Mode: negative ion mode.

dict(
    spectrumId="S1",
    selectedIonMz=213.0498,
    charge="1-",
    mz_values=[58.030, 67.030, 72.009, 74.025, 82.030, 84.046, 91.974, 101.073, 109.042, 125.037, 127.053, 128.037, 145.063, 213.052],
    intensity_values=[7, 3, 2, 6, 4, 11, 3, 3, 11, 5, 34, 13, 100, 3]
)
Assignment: Not annotated. Elutes at 715 s. CE 53.

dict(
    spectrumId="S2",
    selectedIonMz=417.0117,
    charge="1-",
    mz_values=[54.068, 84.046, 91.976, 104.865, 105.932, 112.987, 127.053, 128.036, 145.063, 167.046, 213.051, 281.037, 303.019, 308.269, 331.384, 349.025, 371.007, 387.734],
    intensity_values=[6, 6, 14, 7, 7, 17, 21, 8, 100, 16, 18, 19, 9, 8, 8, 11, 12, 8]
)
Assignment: Losses from the precursor: CH2O2 to 371.007. Elutes at 715 s. CE 53.

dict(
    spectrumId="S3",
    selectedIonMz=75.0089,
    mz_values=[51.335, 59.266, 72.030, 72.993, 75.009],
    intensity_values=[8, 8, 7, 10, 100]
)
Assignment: The ion is C2H3O3-. A better scan would help confirm this. Elutes at 712 s. CE 53.

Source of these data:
Species: Rattus norvegicus
Instrument: Thermo Q Exactive Orbitrap
Study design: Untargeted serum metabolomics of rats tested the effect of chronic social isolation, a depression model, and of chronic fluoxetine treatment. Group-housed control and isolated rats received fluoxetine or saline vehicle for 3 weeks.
Dose: 15 mg/kg/day
Treatment: fluoxetine
Material: serum
Health: control (group housed)
Time: 3 weeks treatment
Study: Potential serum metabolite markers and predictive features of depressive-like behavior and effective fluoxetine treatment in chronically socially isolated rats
